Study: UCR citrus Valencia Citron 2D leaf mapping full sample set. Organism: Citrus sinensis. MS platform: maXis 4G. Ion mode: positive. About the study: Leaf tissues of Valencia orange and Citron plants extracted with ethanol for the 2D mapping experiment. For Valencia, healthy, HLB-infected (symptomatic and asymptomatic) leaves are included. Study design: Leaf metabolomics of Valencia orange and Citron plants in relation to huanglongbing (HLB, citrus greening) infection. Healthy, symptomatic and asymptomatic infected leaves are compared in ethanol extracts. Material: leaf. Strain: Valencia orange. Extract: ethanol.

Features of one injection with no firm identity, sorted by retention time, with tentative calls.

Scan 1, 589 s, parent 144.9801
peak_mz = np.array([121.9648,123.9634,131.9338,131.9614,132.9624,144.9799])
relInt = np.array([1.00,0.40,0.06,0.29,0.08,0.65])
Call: Ion formula probably C2H7ClO3P+. A better scan would help confirm this. Much of the strong signal is not assigned to this ion.

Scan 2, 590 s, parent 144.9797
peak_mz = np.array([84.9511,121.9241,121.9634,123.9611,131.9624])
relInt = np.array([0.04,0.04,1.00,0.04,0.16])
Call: Reads as inorganic or metal-containing ion. A better scan would help confirm this.

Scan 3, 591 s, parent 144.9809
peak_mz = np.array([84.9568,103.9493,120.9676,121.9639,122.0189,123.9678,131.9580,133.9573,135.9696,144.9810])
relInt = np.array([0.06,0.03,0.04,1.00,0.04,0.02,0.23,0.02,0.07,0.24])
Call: Ion formula probably C2H7ClO3P+. A better scan would help confirm this. Much of the strong signal is not assigned to this ion.
